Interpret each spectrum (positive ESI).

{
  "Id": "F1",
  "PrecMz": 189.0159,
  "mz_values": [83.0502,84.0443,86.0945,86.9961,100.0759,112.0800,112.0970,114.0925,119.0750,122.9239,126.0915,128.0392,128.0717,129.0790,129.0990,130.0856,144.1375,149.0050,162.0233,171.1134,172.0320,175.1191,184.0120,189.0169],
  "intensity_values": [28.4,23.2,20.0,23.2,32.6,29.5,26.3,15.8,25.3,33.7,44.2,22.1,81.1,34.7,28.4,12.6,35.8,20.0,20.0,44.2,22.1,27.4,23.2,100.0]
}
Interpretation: Fragments with one fitting formula: 84.0443 C4H6NO+. Retention 17 s.

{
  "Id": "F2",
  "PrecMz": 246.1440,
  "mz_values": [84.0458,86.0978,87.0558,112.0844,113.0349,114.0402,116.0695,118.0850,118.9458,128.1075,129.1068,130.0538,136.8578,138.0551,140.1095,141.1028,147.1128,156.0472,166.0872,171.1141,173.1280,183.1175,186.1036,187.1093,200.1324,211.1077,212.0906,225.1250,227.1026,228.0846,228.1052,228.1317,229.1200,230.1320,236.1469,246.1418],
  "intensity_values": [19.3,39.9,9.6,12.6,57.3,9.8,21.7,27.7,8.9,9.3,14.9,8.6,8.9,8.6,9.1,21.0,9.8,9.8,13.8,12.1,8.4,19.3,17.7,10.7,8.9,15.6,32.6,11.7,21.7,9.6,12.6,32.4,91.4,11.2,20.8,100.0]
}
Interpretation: Mass differences fit H2O + NH3 to 211.1077. Fragments with one fitting formula: 147.1128 C6H15N2O2+, 141.1028 C7H13N2O+, 128.1075 C7H14NO+, 113.0349 C4H5N2O2+, 87.0558 C3H7N2O+. Retention 27 s.

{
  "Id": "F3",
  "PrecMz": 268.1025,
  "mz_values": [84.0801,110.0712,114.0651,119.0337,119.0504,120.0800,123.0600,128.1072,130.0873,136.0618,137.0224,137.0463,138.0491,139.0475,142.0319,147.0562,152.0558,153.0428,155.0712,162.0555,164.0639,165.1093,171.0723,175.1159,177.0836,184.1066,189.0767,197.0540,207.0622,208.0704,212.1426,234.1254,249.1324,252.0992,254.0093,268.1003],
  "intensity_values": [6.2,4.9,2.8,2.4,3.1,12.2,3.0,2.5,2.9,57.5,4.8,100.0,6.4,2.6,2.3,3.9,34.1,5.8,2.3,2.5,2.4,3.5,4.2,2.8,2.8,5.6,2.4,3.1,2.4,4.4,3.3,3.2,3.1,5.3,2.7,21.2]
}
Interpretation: Likely Adenosine, Nc1ncnc2c1ncn2C1OC(CO)C(O)C1O (C10H13N5O4, [M+H]+). Class: Purine nucleosides. Retention 29 s.
Chance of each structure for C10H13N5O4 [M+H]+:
Adenosine, Nc1ncnc2c1ncn2C1OC(CO)C(O)C1O 0.82
none of these 0.18
Fragment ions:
84.0801: C5H10N+
110.0712: C5H8N3+
120.0800: C8H10N+
136.0618: C5H6N5+ protonated adenine
137.0463: C5H5N4O+
152.0558: C5H6N5O+

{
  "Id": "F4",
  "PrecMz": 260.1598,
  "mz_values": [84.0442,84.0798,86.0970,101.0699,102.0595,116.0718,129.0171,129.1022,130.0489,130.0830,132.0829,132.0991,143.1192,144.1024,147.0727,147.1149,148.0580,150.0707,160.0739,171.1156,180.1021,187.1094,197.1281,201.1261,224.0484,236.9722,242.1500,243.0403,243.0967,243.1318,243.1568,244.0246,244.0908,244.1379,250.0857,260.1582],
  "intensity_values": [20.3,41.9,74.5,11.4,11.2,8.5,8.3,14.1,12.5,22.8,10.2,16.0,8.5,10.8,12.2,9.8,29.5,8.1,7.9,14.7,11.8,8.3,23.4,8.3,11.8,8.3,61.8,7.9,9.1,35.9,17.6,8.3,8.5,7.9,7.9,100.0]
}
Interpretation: Mass differences fit H2O to 242.1500. Fragments with one fitting formula: 144.1024 C7H14NO2+, 129.1022 C6H13N2O+, 86.0970 C5H12N+, 84.0442 C4H6NO+. Retention 30 s.

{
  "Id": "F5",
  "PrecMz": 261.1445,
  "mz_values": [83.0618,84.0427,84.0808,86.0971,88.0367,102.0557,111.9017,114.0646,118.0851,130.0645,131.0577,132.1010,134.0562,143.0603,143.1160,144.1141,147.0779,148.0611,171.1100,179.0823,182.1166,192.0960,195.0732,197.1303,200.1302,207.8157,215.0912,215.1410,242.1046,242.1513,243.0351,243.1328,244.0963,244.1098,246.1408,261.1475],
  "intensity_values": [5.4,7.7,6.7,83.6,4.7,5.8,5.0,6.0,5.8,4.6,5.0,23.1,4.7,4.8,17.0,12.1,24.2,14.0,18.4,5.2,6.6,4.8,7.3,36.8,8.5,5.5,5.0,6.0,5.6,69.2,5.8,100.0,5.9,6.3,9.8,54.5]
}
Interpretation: Mass differences fit C5H7NO3 to 132.1010. Fragments with one fitting formula: 84.0808 C5H10N+. Retention 31 s.

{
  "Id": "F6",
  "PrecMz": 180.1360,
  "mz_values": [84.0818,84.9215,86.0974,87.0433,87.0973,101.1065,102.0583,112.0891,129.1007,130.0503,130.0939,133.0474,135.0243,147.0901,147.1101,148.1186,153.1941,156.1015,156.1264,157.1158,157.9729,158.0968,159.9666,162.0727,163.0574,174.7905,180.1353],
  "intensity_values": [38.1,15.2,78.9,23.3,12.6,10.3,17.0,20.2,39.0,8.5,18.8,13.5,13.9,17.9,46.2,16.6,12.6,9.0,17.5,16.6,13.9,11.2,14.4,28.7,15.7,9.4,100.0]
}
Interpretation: No confident match or formula. Retention 34 s.

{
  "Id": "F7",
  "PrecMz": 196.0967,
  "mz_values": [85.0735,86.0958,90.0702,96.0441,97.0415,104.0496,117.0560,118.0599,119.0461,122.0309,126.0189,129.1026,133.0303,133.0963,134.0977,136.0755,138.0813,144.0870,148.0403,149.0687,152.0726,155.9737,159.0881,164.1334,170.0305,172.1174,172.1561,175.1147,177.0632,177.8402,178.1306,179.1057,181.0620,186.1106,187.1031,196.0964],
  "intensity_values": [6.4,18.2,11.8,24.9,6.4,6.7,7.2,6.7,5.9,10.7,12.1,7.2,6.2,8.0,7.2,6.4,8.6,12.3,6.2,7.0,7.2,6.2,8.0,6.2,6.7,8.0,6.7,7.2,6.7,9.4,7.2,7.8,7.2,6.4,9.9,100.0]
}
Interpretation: Ion C10H14NO3+, likely [M+H]+ of C10H13NO3; structure open. Retention 35 s.

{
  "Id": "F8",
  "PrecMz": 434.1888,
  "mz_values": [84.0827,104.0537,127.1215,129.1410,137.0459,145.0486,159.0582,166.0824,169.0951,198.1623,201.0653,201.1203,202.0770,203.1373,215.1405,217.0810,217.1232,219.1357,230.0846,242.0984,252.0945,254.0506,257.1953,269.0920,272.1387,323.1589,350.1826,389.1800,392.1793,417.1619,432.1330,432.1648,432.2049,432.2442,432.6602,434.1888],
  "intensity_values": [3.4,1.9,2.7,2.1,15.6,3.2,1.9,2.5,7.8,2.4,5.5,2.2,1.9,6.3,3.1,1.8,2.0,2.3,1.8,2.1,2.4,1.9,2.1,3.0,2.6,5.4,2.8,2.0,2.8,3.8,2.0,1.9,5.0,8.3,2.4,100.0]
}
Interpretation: Mass differences fit NH3 to 417.1619, C2H2O to 392.1793. Fragments with one fitting formula: 137.0459 C5H5N4O+. Retention 36 s.

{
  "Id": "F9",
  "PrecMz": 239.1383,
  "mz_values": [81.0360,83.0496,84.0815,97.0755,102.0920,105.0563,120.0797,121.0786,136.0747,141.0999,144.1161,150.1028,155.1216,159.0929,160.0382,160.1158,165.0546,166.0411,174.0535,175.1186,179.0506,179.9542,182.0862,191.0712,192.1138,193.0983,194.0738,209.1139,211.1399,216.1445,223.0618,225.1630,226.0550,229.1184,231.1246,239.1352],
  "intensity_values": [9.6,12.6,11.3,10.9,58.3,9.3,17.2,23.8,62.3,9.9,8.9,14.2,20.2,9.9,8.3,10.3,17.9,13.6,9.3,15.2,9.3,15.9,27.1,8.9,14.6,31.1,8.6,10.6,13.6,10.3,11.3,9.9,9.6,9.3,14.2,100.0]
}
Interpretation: Fragments with one fitting formula: 97.0755 C5H9N2+, 83.0496 C5H7O+. Retention 38 s.

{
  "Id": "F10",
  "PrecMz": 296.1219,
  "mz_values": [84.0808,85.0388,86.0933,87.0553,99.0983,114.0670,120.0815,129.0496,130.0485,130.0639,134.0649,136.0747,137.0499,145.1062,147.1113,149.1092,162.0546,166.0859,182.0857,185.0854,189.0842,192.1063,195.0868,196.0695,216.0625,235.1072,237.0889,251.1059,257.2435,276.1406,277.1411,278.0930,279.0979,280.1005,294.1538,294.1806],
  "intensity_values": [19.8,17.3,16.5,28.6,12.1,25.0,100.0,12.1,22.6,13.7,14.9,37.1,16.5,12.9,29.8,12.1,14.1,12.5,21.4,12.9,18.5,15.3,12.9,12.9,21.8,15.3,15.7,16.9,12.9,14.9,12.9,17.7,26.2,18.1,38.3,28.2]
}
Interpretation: Fragments with one fitting formula: 87.0553 C3H7N2O+, 84.0808 C5H10N+. Retention 41 s.

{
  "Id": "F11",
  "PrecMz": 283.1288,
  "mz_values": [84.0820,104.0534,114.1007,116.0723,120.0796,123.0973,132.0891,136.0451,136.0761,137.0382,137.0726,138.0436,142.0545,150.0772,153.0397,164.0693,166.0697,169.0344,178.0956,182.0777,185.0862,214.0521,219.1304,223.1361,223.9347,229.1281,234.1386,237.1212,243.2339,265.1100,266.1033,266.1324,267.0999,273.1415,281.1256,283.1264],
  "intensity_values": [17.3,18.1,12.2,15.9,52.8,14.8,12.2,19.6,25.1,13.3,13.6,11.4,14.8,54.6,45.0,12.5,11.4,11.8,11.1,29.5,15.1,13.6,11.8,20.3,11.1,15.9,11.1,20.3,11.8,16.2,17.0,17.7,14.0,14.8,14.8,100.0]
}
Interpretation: Mass differences fit NH3 to 266.1033. Fragments with one fitting formula: 150.0772 C6H8N5+, 136.0761 C8H10NO+. Retention 42 s.

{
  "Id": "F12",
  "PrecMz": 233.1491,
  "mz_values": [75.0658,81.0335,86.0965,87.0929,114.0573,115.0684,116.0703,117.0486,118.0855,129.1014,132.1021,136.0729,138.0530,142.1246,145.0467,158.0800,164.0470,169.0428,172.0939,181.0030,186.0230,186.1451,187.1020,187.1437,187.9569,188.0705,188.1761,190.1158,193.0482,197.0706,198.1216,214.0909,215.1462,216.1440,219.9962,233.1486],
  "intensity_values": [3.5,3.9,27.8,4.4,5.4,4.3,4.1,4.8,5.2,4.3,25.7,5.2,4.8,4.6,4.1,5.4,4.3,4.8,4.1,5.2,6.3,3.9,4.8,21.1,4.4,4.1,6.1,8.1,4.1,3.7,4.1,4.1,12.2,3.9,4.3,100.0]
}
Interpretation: Ion C10H21N2O4+, likely [M+H]+ of C10H20N2O4; structure open. Retention 50 s.

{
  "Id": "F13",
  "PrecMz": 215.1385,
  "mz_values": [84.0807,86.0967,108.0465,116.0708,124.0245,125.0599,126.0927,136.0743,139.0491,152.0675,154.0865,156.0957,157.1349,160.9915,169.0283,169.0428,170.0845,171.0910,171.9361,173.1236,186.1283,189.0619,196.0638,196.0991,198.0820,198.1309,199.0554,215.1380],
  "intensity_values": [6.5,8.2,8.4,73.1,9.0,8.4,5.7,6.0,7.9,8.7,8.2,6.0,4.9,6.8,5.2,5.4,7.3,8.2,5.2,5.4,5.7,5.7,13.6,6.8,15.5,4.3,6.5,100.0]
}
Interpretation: Ion formula probably C10H19N2O3+. This scan alone may not settle the call. Retention 50 s.
Fragment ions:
84.0807: C5H10N+
86.0967: C5H12N+
116.0708: C5H10NO2+
125.0599: C7H9O2+
154.0865: C8H12NO2+
215.1380: C10H19N2O3+ precursor

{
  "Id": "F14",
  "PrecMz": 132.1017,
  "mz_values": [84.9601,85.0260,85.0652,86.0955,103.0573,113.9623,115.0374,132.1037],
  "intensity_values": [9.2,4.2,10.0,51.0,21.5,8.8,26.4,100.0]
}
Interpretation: Mass differences fit CH2O2 to 86.0955. Fragments with one fitting formula: 85.0652 C5H9O+. Retention 53 s.

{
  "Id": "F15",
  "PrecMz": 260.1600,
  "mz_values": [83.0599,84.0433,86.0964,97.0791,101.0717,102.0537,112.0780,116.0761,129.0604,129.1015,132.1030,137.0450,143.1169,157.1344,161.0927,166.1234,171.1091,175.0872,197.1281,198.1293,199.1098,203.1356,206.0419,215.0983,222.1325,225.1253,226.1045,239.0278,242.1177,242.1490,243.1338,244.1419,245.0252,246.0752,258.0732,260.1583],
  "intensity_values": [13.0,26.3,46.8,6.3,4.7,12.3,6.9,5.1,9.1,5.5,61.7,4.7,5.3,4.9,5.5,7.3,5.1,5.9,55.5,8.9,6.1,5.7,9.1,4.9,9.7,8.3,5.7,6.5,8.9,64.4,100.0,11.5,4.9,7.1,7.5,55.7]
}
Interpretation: Mass differences fit NH3 to 243.1338, H2O to 242.1490. Fragments with one fitting formula: 86.0964 C5H12N+, 83.0599 C4H7N2+. Retention 63 s.

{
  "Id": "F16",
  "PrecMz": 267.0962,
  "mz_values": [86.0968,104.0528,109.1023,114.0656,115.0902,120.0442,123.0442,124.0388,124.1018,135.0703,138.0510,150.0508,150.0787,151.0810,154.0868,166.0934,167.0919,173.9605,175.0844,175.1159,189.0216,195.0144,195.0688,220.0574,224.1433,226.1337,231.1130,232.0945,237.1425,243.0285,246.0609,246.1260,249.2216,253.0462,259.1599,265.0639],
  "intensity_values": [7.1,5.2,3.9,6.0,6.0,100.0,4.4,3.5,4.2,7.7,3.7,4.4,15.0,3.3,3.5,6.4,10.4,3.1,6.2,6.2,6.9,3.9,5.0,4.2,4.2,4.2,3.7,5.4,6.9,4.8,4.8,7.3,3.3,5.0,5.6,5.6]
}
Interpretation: [M+H]+ of C12H14N2O5; a weak lead is Aminobenzoyl-glutamate, Nc1ccc(C(=O)NC(CCC(=O)O)C(=O)O)cc1 or something close to it. This scan alone may not settle the call. Retention 66 s.
Chance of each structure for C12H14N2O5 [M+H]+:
Aminobenzoyl-glutamate, Nc1ccc(C(=O)NC(CCC(=O)O)C(=O)O)cc1 0.25
none of these 0.75
Fragment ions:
120.0442: C7H6NO+
123.0442: C7H7O2+
150.0787: C8H10N2O+•

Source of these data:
Organism: Mus musculus
MS platform: maXis
Run details: treatment: poly I:C, no Streptococcus; material: cecum
Study: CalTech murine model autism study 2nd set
